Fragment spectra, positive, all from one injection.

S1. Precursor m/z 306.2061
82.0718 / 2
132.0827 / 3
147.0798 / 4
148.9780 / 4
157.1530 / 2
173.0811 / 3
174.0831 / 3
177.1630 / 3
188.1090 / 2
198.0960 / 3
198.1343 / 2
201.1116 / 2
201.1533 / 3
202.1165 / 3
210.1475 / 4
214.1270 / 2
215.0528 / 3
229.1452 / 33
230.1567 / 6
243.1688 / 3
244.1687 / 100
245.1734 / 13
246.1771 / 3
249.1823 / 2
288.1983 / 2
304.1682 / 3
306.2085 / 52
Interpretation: Candidate ion formulas, none certain: C18H28NO3+ 0.94. If right, neutral C18H27NO3, [M+H]+. Assuming C18H28NO3+: assigned ions: 244.1687 C16H22NO+, 210.1475 C12H20NO2+. Retention time: 339 s.

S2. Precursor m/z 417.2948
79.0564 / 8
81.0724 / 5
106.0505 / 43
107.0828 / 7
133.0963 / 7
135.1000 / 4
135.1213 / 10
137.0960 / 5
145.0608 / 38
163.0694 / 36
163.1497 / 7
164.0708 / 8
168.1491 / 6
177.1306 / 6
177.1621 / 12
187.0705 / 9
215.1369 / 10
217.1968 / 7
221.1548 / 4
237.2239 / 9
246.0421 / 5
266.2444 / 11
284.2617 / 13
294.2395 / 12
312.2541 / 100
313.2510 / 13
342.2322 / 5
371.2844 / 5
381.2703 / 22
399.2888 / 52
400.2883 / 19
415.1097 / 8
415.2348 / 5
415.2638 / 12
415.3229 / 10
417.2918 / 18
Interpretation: Best ion formula, uncertain: C21H41N2O6+. This scan alone may not settle the call. Retention time: 341 s.

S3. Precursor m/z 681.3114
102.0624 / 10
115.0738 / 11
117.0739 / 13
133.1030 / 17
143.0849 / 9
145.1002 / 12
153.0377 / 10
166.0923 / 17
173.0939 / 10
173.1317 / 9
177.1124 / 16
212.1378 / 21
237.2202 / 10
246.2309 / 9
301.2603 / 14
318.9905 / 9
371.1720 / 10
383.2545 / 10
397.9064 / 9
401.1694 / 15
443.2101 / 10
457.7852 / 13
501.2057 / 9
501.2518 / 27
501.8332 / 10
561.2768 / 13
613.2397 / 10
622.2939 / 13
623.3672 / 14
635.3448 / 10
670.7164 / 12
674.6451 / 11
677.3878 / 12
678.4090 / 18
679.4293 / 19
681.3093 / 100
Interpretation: Best ion formula, uncertain: C32H50NaO14+. This scan alone may not settle the call. Retention time: 343 s.

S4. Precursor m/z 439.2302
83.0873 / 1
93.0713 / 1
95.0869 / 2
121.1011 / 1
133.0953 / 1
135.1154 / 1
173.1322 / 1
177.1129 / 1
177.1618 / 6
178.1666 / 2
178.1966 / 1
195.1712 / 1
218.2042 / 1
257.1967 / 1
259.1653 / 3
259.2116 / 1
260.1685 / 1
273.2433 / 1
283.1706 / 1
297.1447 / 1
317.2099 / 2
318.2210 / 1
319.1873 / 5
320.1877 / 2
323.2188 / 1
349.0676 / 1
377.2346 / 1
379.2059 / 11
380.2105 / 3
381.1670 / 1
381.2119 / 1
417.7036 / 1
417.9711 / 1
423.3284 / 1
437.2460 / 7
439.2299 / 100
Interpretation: Best ion formula, uncertain: C21H36NaO8+. This scan alone may not settle the call. Retention time: 347 s.

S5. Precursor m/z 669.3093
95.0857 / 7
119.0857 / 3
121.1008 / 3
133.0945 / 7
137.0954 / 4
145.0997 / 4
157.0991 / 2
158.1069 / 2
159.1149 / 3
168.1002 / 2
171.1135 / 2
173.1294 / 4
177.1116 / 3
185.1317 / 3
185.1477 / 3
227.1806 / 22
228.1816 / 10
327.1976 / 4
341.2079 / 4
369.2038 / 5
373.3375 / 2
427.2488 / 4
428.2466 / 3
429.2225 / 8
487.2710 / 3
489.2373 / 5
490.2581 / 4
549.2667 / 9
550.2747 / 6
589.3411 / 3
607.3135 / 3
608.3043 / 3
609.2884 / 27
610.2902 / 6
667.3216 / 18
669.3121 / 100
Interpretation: Best ion formula, uncertain: C31H50NaO14+. Retention time: 347 s.
Fragment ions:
- 95.0857: C7H11+
- 119.0857: C9H11+
- 121.1008: C9H13+
- 137.0954: C9H13O+
- 177.1116: C8H17O4+
- 185.1317: C14H17+
- 341.2079: C20H30NaO3+
- 369.2038: C21H30NaO4+
- 429.2225: C23H34NaO6+
- 608.3043: C28H48O14+•
- 669.3121: C31H50NaO14+ precursor

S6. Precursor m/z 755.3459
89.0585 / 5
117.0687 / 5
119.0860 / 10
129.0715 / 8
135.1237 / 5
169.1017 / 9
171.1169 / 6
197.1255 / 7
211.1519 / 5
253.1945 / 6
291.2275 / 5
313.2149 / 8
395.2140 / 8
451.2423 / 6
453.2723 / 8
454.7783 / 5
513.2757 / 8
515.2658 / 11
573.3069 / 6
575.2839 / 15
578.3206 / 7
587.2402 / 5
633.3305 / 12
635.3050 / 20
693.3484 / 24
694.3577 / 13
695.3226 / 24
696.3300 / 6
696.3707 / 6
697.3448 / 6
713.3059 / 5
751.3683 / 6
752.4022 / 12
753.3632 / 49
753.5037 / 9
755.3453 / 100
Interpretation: Neutral losses: C2H4O2 to 695.3226, C6H12O6 to 575.2839. Small ions: 171.1169 C13H15+, 169.1017 C13H13+, 119.0860 C9H11+. Retention time: 347 s.

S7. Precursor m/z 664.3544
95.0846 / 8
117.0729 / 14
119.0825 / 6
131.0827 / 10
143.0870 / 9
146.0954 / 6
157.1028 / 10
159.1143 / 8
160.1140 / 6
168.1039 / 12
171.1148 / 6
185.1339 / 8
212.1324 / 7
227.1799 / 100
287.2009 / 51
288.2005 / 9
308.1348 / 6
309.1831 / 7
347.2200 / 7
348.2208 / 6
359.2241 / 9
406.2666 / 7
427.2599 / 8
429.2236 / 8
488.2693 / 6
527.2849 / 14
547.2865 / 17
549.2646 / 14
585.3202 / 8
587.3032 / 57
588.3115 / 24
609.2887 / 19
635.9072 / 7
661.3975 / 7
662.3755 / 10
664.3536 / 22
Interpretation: Best ion formula, uncertain: C31H54NO14+. Another ion of the same compound would help confirm this. Retention time: 348 s.
Fragment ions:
- 95.0846: C7H11+
- 227.1799: C17H23+
- 287.2009: C19H27O2+
- 308.1348: C12H22NO8+
- 309.1831: C21H25O2+
- 347.2200: C21H31O4+
- 488.2693: C20H42NO12+ (C11H12O2 lost)
- 527.2849: C27H43O10+ (C4H11NO4 lost)
- 547.2865: C30H43O9+ (CH11NO5 lost)
- 587.3032: C29H47O12+ (C2H7NO2 lost)
- 588.3115: C29H48O12+•
- 664.3536: C31H54NO14+ precursor

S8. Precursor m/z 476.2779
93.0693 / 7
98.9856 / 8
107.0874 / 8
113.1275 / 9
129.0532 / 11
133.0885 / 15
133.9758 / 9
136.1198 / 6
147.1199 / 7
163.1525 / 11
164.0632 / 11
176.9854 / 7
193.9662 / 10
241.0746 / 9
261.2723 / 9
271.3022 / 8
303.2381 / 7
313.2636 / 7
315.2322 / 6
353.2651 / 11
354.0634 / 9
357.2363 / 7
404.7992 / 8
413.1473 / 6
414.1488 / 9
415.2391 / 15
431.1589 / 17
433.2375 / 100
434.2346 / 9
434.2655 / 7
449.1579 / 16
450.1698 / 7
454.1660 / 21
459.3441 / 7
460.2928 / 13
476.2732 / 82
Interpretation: Composition C21H44NNaO7P+; not identified further. This scan alone may not settle the call. Some main peaks are unassigned, so the spectrum may be mixed. Retention time: 350 s.

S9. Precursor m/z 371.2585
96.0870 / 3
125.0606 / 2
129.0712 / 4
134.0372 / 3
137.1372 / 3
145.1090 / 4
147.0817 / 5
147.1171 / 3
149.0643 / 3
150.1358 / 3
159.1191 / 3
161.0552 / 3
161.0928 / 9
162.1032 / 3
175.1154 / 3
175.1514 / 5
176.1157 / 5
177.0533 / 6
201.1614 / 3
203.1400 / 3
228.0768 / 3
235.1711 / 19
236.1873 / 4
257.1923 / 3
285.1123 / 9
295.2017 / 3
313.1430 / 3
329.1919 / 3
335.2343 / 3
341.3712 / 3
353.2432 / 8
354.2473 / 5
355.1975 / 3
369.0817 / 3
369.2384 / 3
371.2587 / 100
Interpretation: Best ion formula, uncertain: C24H35O3+. Retention time: 351 s.

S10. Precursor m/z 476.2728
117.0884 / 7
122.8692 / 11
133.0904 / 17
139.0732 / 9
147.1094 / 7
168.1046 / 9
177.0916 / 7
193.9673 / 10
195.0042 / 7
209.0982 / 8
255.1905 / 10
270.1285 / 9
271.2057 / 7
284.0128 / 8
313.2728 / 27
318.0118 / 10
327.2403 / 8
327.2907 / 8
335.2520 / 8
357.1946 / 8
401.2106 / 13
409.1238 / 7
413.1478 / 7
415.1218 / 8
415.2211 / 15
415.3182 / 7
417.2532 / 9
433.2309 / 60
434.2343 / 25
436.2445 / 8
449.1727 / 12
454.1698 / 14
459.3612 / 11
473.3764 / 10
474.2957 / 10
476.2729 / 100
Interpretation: Composition C21H44NNaO7P+; not identified further. This scan alone may not settle the call. Retention time: 351 s.

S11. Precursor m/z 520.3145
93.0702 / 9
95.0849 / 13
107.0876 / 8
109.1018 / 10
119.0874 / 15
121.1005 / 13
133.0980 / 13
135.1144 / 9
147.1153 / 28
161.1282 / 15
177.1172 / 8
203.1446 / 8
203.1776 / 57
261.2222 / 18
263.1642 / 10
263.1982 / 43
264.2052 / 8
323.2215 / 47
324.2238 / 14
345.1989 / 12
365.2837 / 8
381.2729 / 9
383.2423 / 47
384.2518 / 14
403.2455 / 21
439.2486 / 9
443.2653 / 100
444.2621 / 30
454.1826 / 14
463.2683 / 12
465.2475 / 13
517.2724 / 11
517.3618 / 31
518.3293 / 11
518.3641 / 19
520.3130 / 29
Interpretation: Best ion formula, uncertain: C25H46NO10+. This scan alone may not settle the call. Retention time: 353 s.

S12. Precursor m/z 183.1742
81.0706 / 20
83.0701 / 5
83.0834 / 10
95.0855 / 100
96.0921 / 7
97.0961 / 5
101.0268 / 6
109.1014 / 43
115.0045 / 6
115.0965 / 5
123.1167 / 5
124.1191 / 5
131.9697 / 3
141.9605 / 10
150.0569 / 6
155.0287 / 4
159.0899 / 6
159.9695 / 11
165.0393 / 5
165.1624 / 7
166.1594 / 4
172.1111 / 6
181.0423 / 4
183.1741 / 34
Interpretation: Tentatively Dodecanoic acid, CCCCCCCCCCCC(=O)O or a related isomer (C12H24O2, [M+H-H2O]+). This scan alone may not settle the call. Retention time: 353 s.
Ranked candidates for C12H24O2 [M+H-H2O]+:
- Dodecanoic acid, CCCCCCCCCCCC(=O)O 0.59
- other 0.41
Fragment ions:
- 81.0706: C6H9+ (C6H14O lost)
- 95.0855: C7H11+ (C5H12O lost)
- 109.1014: C8H13+ (C4H10O lost)
- 123.1167: C9H15+ (C3H8O lost)
- 183.1741: C12H23O+ precursor

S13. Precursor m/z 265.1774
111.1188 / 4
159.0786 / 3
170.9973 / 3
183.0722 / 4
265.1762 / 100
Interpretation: Composition C14H26NaO3+; not identified further. Another ion of the same compound would help confirm this. Retention time: 354 s.

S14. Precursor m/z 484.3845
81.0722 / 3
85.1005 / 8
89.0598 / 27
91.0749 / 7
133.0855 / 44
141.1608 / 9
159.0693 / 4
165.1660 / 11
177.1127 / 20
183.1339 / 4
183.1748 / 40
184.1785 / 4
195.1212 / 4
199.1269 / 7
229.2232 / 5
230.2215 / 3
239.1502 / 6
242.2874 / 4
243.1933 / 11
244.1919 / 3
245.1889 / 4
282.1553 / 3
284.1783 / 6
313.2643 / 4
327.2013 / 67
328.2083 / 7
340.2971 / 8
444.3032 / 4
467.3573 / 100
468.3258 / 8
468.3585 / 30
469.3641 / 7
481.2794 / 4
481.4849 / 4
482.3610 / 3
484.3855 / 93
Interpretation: Tentatively CCCCCCCCCCOCCOCCOCCOCCOCCOCCOCCO or a related isomer (C24H50O8, [M+NH4]+). Likely class: Organooxygen compounds. Retention time: 355 s.
Ranked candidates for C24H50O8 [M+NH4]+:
- CCCCCCCCCCOCCOCCOCCOCCOCCOCCOCCO 0.54
- CC(C)CCCCCCCOCCOCCOCCOCCOCCOCCOCCO 0.06
- other 0.40
Fragment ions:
- 85.1005: C6H13+
- 89.0598: C4H9O2+
- 91.0749: C4H11O2+
- 133.0855: C6H13O3+
- 177.1127: C8H17O4+
- 183.1748: C12H23O+
- 195.1212: C8H19O5+
- 327.2013: C14H31O8+ (C10H23N lost)
- 467.3573: C24H51O8+ (NH3 lost)
- 484.3855: C24H54NO8+ precursor

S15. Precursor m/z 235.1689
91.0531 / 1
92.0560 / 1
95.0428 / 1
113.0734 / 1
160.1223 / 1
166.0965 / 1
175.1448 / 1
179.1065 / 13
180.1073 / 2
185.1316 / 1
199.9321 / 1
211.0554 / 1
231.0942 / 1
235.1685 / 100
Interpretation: Likely formula C15H22O2 ([M+H]+, ion C15H23O2+). Retention time: 355 s.
Fragment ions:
- 91.0531: C7H7+ (C8H16O2 lost)
- 179.1065: C11H15O2+ (C4H8 lost)
- 185.1316: C14H17+ (CH6O2 lost)
- 235.1685: C15H23O2+ precursor

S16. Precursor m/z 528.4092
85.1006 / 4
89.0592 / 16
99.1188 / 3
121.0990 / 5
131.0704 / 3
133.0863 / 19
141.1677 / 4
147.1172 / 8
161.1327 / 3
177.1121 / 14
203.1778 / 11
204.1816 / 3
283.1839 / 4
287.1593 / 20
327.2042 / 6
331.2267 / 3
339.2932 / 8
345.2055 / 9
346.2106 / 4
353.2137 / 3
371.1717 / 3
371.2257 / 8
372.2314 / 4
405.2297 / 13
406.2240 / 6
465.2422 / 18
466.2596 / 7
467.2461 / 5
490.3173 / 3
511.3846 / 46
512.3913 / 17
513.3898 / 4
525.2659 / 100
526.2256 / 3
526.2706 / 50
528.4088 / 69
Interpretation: Likely formula C26H54O9 ([M+NH4]+, ion C26H58NO9+). Some main peaks are unassigned, so the spectrum may be mixed. Retention time: 356 s.

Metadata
Organism or sample type: Homo sapiens
Instrument: maXis impact HD
Extract: 90% ethanol-water
Method: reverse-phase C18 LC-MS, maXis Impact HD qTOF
Material: stool (fecal swab)
Dataset: American Gut Phase 1 - Metabolomics
